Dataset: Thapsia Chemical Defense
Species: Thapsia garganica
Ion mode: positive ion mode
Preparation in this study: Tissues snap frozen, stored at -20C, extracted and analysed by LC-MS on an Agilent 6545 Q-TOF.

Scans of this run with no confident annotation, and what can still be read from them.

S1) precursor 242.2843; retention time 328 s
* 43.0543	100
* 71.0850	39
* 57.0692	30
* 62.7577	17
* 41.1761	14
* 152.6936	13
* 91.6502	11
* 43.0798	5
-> The ion is C16H36N+.

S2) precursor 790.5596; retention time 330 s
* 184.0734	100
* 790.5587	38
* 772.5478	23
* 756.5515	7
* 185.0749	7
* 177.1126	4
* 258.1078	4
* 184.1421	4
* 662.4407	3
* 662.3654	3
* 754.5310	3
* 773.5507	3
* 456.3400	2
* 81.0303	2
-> Tentatively the lipid PC 34:2;O2 (C42H80NO10P, [M+H]+).

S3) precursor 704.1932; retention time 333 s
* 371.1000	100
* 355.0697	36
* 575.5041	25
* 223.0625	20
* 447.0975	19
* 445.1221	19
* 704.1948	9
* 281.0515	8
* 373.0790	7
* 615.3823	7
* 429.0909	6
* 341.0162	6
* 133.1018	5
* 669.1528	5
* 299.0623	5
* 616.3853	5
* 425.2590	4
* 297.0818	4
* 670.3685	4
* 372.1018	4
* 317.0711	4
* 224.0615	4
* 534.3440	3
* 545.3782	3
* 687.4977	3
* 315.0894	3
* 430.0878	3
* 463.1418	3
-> Likely siloxane background ion.

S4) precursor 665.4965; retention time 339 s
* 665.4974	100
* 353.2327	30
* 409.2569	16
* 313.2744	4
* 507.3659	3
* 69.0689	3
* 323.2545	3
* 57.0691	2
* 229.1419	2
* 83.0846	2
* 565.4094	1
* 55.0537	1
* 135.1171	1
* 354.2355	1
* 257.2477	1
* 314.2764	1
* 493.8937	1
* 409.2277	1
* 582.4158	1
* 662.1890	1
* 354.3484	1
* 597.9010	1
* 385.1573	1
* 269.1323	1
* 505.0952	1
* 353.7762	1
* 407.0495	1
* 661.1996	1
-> Best ion formula, uncertain: C37H70NaO8+.

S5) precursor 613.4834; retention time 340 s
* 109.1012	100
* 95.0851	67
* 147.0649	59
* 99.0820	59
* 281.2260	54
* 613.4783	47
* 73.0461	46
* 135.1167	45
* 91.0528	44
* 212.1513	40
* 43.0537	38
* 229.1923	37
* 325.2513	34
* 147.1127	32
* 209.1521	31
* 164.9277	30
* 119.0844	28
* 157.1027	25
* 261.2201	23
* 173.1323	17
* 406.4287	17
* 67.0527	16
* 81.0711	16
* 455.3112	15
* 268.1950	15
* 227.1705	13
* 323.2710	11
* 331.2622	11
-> Fragments: 281.2260 C21H29+, 147.0649 C6H11O4+, 109.1012 C8H13+, 95.0851 C7H11+. Best ion formula, uncertain: C39H65O5+.

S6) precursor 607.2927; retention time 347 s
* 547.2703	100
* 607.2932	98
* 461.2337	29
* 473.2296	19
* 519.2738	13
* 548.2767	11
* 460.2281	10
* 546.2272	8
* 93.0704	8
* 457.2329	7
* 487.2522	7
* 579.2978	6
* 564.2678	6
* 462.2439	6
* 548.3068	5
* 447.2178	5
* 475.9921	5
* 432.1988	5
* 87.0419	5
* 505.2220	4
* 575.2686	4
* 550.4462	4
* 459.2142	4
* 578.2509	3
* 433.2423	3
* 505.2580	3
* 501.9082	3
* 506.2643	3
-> Best ion formula, uncertain: C36H39N4O5+. This scan alone may not settle the call.

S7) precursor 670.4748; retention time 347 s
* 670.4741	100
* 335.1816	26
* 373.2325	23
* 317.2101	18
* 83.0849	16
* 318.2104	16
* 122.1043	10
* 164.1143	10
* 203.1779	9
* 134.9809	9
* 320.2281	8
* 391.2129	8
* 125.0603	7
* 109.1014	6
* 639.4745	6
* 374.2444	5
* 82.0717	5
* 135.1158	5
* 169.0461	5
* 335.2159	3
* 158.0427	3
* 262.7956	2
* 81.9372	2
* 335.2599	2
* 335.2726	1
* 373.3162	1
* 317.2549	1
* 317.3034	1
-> Fragments with one fitting formula: 135.1158 C10H15+, 125.0603 C7H9O2+, 109.1014 C8H13+, 83.0849 C6H11+.

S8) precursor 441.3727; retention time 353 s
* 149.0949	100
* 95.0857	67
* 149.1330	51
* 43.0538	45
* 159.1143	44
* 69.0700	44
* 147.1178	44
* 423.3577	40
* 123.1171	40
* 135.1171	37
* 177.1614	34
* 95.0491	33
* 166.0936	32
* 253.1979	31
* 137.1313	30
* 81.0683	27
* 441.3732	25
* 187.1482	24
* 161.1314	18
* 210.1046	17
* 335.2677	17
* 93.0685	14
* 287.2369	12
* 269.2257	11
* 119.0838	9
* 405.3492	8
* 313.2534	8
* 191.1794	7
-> C30H49O2+; most likely C30H48O2 as [M+H]+. No structure assigned.
Structure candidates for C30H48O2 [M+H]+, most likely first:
  11-oxo-alpha-amyrin, CC1CCC2(C)CCC3(C)C(=CC(=O)C4C5(C)CCC(O)C(C)(C)C5CCC43C)C2C1C (23%)
  something else (77%)

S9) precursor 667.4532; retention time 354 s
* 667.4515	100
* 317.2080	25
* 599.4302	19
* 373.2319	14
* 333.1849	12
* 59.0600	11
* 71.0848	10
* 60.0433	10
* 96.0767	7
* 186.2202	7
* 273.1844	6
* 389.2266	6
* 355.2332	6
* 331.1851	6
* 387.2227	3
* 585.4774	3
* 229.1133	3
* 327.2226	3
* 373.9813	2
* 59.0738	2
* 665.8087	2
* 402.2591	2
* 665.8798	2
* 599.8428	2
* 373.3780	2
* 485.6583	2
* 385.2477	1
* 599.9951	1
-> Fragments with one fitting formula: 71.0848 C5H11+, 59.0600 C2H7N2+.

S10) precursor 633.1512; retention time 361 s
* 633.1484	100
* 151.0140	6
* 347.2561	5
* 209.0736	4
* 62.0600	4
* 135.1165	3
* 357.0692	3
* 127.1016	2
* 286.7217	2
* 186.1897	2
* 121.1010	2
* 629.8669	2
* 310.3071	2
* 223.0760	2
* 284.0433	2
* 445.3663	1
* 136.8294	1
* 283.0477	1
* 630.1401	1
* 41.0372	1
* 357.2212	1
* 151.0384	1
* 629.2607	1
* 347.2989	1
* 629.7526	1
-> Fragments with one fitting formula: 135.1165 C10H15+, 121.1010 C9H13+, 62.0600 C2H8NO+.

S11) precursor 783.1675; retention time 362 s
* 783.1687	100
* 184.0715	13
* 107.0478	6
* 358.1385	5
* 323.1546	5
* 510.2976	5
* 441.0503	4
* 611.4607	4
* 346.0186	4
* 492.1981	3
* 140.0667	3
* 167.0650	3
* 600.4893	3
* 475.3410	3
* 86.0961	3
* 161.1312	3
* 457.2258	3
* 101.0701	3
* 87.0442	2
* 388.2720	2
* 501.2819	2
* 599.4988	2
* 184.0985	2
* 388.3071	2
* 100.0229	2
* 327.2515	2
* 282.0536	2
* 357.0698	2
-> Fragments with one fitting formula: 161.1312 C12H17+, 101.0701 C4H9N2O+, 87.0442 C4H7O2+, 86.0961 C5H12N+.

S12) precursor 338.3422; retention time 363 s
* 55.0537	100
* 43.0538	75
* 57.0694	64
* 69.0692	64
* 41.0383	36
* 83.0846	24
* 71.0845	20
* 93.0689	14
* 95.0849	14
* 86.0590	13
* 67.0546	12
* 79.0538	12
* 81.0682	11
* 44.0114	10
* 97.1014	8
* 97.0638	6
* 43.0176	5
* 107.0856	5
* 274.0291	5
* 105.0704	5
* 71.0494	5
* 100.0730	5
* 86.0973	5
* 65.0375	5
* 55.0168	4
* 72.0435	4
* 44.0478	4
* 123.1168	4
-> Tentatively the lipid FA 22:1 amide (C22H43NO, [M+H]+).

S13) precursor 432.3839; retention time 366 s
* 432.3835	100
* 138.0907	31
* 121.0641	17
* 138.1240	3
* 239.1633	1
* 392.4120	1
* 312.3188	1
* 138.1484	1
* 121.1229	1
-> Peaks explained: 138.0907 C8H12NO+, 121.0641 C8H9O+. [M+H]+ of C28H49NO2; probably N-[2-(4-hydroxyphenyl)ethyl]icosanamide, CCCCCCCCCCCCCCCCCCCC(=O)NCCc1ccc(O)cc1 or a near isomer. Class: Phenols.
Structure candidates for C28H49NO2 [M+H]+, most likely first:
  N-[2-(4-hydroxyphenyl)ethyl]icosanamide, CCCCCCCCCCCCCCCCCCCC(=O)NCCc1ccc(O)cc1 (22%)
  N-[2-(2-hydroxyphenyl)ethyl]icosanamide, CCCCCCCCCCCCCCCCCCCC(=O)NCCc1ccccc1O (20%)
  something else (58%)

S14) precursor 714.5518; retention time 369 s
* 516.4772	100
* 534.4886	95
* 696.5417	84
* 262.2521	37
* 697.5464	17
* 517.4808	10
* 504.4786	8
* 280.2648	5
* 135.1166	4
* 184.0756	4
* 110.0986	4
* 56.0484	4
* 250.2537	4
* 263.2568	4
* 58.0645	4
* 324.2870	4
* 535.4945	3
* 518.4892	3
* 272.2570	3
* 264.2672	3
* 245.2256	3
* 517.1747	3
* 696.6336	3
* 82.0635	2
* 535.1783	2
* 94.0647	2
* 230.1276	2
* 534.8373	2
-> Fragment formulas: 696.5417 C40H74NO8+, 534.4886 C34H64NO3+, 516.4772 C34H62NO2+. Tentatively the lipid HexCer 34:2;O3 (C40H75NO9, [M+H]+).

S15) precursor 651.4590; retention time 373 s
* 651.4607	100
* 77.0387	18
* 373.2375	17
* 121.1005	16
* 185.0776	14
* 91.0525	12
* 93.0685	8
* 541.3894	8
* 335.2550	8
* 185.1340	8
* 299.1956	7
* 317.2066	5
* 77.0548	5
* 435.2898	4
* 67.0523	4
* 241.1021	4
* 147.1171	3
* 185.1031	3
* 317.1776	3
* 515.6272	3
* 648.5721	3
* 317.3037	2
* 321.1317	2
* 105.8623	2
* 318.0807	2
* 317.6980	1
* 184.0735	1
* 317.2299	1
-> Fragments with one fitting formula: 147.1171 C11H15+, 121.1005 C9H13+, 77.0387 C6H5+.

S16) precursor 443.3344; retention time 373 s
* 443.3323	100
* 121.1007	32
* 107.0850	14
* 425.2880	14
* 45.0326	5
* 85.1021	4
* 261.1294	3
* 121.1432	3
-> C23H48NaO6+; most likely C23H48O6 as [M+Na]+. No structure assigned. This scan alone may not settle the call.
Structure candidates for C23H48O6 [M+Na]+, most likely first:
  CCCCCCCCCCCC(C)OCCOCCOCCOCCOCCO (in silico) (5%)
  2-[2-[2-[2-(2-tridecoxyethoxy)ethoxy]ethoxy]ethoxy]ethanol, CCCCCCCCCCCCCOCCOCCOCCOCCOCCO (5%)
  CCCCCCCCCC(CCC)OCCOCCOCCOCCOCCO (3%)
  something else (87%)

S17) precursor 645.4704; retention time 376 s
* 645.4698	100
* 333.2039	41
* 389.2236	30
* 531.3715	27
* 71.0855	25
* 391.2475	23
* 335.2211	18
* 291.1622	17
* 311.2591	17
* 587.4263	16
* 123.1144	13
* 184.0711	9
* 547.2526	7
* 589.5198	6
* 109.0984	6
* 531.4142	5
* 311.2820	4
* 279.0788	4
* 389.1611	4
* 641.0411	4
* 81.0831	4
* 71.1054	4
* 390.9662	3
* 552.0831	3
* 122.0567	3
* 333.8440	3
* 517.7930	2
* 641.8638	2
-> Assigned ions: 391.2475 C23H35O5+, 335.2211 C20H31O4+, 311.2591 C19H35O3+, 71.0855 C5H11+. Best ion formula, uncertain: C37H66NaO7+.

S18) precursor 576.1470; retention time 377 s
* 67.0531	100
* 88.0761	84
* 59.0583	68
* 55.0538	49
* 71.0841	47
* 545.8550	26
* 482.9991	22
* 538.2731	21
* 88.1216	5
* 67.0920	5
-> Fragments with one fitting formula: 88.0761 C4H10NO+, 55.0538 C4H7+.

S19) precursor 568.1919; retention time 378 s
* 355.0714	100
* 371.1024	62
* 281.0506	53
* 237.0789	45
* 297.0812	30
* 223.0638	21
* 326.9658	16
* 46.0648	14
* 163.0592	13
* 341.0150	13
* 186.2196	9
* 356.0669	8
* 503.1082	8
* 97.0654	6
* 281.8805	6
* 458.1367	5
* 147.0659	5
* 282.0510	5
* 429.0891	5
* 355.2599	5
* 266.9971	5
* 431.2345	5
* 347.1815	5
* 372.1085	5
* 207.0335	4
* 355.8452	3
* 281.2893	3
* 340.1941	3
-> Fragments with one fitting formula: 97.0654 C6H9O+, 46.0648 C2H8N+.
